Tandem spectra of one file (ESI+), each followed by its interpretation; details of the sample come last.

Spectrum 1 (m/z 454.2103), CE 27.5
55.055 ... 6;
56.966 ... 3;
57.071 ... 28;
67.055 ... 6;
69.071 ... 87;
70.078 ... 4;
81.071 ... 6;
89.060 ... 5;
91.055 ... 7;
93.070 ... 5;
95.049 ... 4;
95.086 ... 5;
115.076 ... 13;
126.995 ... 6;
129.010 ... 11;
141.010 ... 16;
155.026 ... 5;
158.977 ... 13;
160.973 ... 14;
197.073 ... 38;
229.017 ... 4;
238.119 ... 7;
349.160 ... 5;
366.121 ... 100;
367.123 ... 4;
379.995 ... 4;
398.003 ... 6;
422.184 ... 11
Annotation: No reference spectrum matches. No confident formula. Fragments with one fitting formula: 115.076 C6H11O2+, 91.055 C7H7+, 89.060 C4H9O2+, 81.071 C6H9+, 67.055 C5H7+.

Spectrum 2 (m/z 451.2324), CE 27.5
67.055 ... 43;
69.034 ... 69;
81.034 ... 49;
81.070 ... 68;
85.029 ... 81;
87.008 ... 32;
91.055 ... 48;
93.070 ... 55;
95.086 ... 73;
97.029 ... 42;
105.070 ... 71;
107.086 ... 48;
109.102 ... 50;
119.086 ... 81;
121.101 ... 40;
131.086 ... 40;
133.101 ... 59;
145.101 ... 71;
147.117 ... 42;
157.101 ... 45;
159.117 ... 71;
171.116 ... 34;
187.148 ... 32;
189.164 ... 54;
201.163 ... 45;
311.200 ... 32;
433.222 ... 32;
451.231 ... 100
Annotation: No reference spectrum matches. No confident formula. Fragments with one fitting formula: 133.101 C10H13+, 131.086 C10H11+, 121.101 C9H13+, 119.086 C9H11+, 109.102 C8H13+, 107.086 C8H11+, 105.070 C8H9+, 97.029 C5H5O2+, 95.086 C7H11+, 93.070 C7H9+, 91.055 C7H7+, 87.008 C3H3O3+, 85.029 C4H5O2+, 81.070 C6H9+, 81.034 C5H5O+.

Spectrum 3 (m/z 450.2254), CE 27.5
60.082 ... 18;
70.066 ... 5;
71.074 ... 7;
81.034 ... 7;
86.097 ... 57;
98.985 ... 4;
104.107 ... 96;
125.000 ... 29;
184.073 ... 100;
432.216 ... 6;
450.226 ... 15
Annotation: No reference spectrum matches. Formula candidates: C20H37NO8P+ (score 0.73, explains 81%). Top candidate: [M+H]+ of C20H36NO8P. If C20H37NO8P+: main product ions: 432.216 C20H35NO7P+, 184.073 C5H15NO4P+, 125.000 C2H6O4P+, 104.107 C5H14NO+, 86.097 C5H12N+, 81.034 C5H5O+, 70.066 C4H8N+, 60.082 C3H10N+.

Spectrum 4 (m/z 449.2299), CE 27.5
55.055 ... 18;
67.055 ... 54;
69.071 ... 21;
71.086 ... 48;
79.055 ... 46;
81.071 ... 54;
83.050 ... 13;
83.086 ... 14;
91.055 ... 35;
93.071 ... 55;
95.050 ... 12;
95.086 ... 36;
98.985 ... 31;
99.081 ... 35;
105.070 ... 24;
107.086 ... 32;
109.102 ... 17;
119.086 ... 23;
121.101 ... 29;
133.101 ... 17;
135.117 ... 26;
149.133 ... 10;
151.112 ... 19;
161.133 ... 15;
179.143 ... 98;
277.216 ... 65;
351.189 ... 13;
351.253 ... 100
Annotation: Tentative composition C21H38O8P+.
Peak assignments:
  277.216: C18H29O2+
  179.143: C12H19O+
  161.133: C12H17+
  151.112: C10H15O+
  149.133: C11H17+
  135.117: C10H15+
  133.101: C10H13+
  121.101: C9H13+
  119.086: C9H11+
  109.102: C8H13+
  107.086: C8H11+
  105.070: C8H9+
  99.081: C6H11O+
  98.985: H4O4P+
  95.086: C7H11+
  95.050: C6H7O+
  93.071: C7H9+
  91.055: C7H7+
  83.086: C6H11+
  83.050: C5H7O+
  81.071: C6H9+
  79.055: C6H7+
  71.086: C5H11+
  69.071: C5H9+
  67.055: C5H7+
  55.055: C4H7+

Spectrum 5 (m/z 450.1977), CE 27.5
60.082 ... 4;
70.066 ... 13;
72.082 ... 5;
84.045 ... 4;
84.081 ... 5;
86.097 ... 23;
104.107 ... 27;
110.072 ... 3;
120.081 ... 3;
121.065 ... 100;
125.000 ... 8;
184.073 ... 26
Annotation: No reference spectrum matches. No confident formula. Fragments with one fitting formula: 121.065 C8H9O+, 104.107 C5H14NO+, 86.097 C5H12N+, 84.081 C5H10N+.

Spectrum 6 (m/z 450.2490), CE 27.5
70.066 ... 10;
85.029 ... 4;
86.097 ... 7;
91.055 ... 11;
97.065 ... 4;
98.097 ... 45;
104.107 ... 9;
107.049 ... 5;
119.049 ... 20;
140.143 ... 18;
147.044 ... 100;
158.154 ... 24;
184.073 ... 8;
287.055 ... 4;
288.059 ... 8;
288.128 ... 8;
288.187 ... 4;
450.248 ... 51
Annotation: Ion C24H36NO7+, likely [M+H]+ of C24H35NO7; structure open.
Peak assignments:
  450.248: precursor
  158.154: C9H20NO+
  147.044: C9H7O2+
  140.143: C9H18N+
  119.049: C8H7O+
  107.049: C7H7O+
  104.107: C5H14NO+
  98.097: C6H12N+
  97.065: C6H9O+
  91.055: C7H7+
  86.097: C5H12N+
  70.066: C4H8N+

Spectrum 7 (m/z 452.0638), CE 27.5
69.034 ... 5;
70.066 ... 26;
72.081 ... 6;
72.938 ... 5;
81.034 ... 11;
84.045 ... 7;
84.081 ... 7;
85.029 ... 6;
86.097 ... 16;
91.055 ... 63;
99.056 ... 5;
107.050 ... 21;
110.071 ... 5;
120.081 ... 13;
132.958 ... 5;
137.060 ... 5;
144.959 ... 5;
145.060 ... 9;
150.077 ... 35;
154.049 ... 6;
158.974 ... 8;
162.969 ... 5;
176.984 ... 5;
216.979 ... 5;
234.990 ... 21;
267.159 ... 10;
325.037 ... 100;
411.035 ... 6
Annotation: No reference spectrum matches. No confident formula. Fragments with one fitting formula: 150.077 C6H8N5+, 120.081 C8H10N+, 107.050 C7H7O+, 99.056 C4H7N2O+, 91.055 C7H7+, 86.097 C5H12N+, 85.029 C4H5O2+, 84.081 C5H10N+, 84.045 C4H6NO+, 81.034 C5H5O+, 72.081 C4H10N+.

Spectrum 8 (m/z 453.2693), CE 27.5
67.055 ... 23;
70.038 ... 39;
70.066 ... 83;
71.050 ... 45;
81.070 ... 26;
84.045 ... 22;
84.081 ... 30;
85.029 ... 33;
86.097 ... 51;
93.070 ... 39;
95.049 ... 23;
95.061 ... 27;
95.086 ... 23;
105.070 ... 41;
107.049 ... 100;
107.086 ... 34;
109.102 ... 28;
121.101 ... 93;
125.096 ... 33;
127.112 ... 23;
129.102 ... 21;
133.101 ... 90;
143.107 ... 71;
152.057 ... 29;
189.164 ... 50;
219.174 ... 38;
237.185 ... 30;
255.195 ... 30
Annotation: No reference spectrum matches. No confident formula. Fragments with one fitting formula: 143.107 C8H15O2+, 133.101 C10H13+, 127.112 C8H15O+, 125.096 C8H13O+, 121.101 C9H13+, 109.102 C8H13+, 107.086 C8H11+, 107.049 C7H7O+, 105.070 C8H9+, 95.086 C7H11+, 95.061 C5H7N2+, 95.049 C6H7O+, 93.070 C7H9+, 86.097 C5H12N+, 85.029 C4H5O2+, 84.081 C5H10N+, 84.045 C4H6NO+, 81.070 C6H9+, 71.050 C4H7O+.

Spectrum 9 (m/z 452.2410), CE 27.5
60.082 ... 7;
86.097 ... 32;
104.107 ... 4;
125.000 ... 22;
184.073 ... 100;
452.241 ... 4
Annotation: A weak lead: LPC 12:2;O, C20H38NO8P, [M+H]+.
Peak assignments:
  452.241: precursor
  184.073: C5H15NO4P+
  125.000: C2H6O4P+
  86.097: C5H12N+
  60.082: C3H10N+

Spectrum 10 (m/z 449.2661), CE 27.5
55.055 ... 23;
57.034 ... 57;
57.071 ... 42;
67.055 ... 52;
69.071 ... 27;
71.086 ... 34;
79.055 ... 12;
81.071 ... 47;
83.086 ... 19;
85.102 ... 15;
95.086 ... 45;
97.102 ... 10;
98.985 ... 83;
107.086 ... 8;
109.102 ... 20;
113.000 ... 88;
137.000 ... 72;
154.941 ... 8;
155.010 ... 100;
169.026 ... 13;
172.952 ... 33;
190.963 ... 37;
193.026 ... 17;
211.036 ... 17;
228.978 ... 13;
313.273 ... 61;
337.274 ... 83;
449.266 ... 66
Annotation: Probably LPG 16:0, C22H45O9P, as [M+H-2H2O]+.
Peak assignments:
  449.266: precursor
  337.274: C21H37O3+
  211.036: C6H12O6P+
  193.026: C6H10O5P+
  169.026: C4H10O5P+
  155.010: C3H8O5P+
  137.000: C3H6O4P+
  113.000: CH6O4P+
  109.102: C8H13+
  107.086: C8H11+
  98.985: H4O4P+
  97.102: C7H13+
  95.086: C7H11+
  85.102: C6H13+
  83.086: C6H11+
  81.071: C6H9+
  79.055: C6H7+
  71.086: C5H11+
  69.071: C5H9+
  67.055: C5H7+
  57.071: C4H9+
  57.034: C3H5O+
  55.055: C4H7+

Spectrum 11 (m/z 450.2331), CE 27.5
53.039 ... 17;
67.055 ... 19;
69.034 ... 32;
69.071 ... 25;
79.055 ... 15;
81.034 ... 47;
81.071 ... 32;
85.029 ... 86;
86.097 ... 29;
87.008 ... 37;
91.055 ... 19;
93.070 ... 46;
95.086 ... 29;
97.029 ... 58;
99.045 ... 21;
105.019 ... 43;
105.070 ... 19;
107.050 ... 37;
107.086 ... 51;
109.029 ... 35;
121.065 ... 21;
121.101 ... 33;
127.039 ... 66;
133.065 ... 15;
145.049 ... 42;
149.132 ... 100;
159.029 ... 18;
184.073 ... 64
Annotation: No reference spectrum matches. No confident formula. Fragments with one fitting formula: 159.029 C6H7O5+, 127.039 C6H7O3+, 121.101 C9H13+, 121.065 C8H9O+, 109.029 C6H5O2+, 107.086 C8H11+, 107.050 C7H7O+, 105.070 C8H9+, 105.019 C3H5O4+, 99.045 C5H7O2+, 97.029 C5H5O2+, 95.086 C7H11+, 93.070 C7H9+, 91.055 C7H7+, 87.008 C3H3O3+, 86.097 C5H12N+, 85.029 C4H5O2+, 81.034 C5H5O+, 79.055 C6H7+, 69.071 C5H9+, 69.034 C4H5O+.

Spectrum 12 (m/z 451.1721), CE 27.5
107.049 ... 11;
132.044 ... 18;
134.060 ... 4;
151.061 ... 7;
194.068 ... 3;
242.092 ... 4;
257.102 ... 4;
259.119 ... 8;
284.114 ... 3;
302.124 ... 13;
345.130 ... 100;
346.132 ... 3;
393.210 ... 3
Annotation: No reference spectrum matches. No confident formula. Fragments with one fitting formula: 151.061 C6H7N4O+, 132.044 C8H6NO+, 107.049 C7H7O+.

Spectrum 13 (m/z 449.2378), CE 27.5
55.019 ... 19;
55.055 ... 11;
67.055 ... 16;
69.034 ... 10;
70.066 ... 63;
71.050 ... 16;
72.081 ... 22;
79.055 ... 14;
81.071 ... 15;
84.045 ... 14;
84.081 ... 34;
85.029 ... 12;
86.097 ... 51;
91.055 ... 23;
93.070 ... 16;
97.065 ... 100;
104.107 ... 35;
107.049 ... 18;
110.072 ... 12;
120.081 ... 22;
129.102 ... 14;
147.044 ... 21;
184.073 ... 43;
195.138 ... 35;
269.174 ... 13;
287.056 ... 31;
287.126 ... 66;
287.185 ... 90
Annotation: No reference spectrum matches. No confident formula. Mass differences fit C6H10O5 to 287.185, C6H12O6 to 269.174. Fragments with one fitting formula: 129.102 C6H13N2O+, 120.081 C8H10N+, 110.072 C5H8N3+, 107.049 C7H7O+, 104.107 C5H14NO+, 97.065 C6H9O+, 93.070 C7H9+, 91.055 C7H7+, 86.097 C5H12N+, 85.029 C4H5O2+, 84.081 C5H10N+, 84.045 C4H6NO+, 79.055 C6H7+, 72.081 C4H10N+.

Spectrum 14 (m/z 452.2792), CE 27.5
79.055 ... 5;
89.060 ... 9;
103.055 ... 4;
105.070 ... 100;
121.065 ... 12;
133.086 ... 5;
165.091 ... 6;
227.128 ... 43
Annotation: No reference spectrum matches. No confident formula. Fragments with one fitting formula: 121.065 C8H9O+, 105.070 C8H9+, 89.060 C4H9O2+.

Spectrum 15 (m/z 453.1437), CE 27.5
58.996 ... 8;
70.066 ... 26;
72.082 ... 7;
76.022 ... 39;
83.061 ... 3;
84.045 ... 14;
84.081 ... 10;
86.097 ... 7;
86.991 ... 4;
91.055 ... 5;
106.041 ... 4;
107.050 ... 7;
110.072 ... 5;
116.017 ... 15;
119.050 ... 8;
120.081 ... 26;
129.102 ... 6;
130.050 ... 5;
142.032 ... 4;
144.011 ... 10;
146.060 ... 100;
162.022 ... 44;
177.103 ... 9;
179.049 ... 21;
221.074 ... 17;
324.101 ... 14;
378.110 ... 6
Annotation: Ion C19H25N4O7S+, likely [M+H]+ of C19H24N4O7S; structure open. Class: Carboxylic acids and derivatives.
Possible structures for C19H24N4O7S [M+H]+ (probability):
  NC(CCC(=O)NC(CSCC1C(=O)Nc2ccccc21)C(=O)NCC(=O)O)C(=O)O (0.38)
  CC1(SCC(NC(=O)CCC(N)C(=O)O)C(=O)NCC(=O)O)C(=O)Nc2ccccc21 (0.06)
  CC1(N(CC(=O)O)C(=O)C(CS)NC(=O)CCC(N)C(=O)O)C(=O)Nc2ccccc21 (0.03)
  other (0.53)
Peak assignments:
  221.074: C11H13N2OS+
  179.049: C5H11N2O3S+
  177.103: C10H13N2O+
  162.022: C5H8NO3S+
  146.060: C9H8NO+
  144.011: C5H6NO2S+
  142.032: C6H8NOS+
  130.050: C5H8NO3+
  129.102: C6H13N2O+
  120.081: C8H10N+
  119.050: C8H7O+
  116.017: C4H6NOS+
  110.072: C5H8N3+
  107.050: C7H7O+
  91.055: C7H7+
  86.991: C3H3OS+
  86.097: C5H12N+
  84.081: C5H10N+
  84.045: C4H6NO+
  76.022: C2H6NS+
  72.082: C4H10N+
  70.066: C4H8N+
  58.996: C2H3S+

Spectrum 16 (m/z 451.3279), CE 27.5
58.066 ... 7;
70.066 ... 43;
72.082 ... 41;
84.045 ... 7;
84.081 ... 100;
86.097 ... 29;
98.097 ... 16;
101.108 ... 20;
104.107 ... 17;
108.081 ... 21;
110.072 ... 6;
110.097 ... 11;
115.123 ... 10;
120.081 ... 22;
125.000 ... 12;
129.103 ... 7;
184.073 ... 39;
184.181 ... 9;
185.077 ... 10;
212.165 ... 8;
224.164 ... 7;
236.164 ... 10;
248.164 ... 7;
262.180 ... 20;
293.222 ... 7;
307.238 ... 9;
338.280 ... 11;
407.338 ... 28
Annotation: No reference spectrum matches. No confident formula. Fragments with one fitting formula: 129.103 C6H13N2O+, 120.081 C8H10N+, 115.123 C6H15N2+, 110.097 C7H12N+, 110.072 C5H8N3+, 108.081 C7H10N+, 104.107 C5H14NO+, 101.108 C5H13N2+, 98.097 C6H12N+, 86.097 C5H12N+, 84.081 C5H10N+, 84.045 C4H6NO+.

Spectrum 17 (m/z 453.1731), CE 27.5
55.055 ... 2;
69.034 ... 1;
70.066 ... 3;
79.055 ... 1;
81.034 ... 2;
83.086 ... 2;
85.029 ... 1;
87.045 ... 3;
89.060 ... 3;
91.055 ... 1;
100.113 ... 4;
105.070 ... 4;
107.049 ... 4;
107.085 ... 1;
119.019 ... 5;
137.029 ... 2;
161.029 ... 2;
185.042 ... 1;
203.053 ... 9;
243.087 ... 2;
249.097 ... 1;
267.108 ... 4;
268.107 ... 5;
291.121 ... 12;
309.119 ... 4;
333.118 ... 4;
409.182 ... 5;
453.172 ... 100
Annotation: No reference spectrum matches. No confident formula. Mass differences fit C6H10O5 to 291.121. Fragments with one fitting formula: 107.085 C8H11+, 107.049 C7H7O+, 105.070 C8H9+, 100.113 C6H14N+, 91.055 C7H7+, 89.060 C4H9O2+, 87.045 C4H7O2+, 85.029 C4H5O2+, 83.086 C6H11+, 81.034 C5H5O+, 79.055 C6H7+, 70.066 C4H8N+, 69.034 C4H5O+, 55.055 C4H7+.

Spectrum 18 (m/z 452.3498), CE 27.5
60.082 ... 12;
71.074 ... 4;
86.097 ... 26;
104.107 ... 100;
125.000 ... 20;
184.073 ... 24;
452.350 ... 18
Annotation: Tentatively 8-decoxyoctyl 2-(trimethylazaniumyl)ethyl phosphate, CCCCCCCCCCOCCCCCCCCOP(=O)([O-])OCC[N+](C)(C)C or a related isomer (C23H50NO5P, [M+H]+).
Peak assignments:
  452.350: precursor
  184.073: C5H15NO4P+
  125.000: C2H6O4P+
  104.107: C5H14NO+
  86.097: C5H12N+
  60.082: C3H10N+

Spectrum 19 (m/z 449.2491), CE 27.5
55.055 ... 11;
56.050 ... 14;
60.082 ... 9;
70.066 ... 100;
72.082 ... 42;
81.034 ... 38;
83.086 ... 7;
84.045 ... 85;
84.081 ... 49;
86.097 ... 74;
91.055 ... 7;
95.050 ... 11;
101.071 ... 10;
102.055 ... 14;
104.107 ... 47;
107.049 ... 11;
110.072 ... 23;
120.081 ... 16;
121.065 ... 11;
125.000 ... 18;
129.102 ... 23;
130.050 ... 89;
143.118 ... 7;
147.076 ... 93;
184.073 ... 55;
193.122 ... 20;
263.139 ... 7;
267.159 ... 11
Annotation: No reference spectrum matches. No confident formula. Fragments with one fitting formula: 147.076 C5H11N2O3+, 143.118 C7H15N2O+, 130.050 C5H8NO3+, 129.102 C6H13N2O+, 121.065 C8H9O+, 120.081 C8H10N+, 110.072 C5H8N3+, 107.049 C7H7O+, 104.107 C5H14NO+, 102.055 C4H8NO2+, 101.071 C4H9N2O+, 95.050 C6H7O+, 91.055 C7H7+, 86.097 C5H12N+, 84.081 C5H10N+, 84.045 C4H6NO+, 83.086 C6H11+, 81.034 C5H5O+.

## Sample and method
Source given for the study: Cucurbita moschata
Mass spectrometer: Q Exactive
Title: Reference metabolome of Cucurbita moschata, several tissues, redundant spectra removed
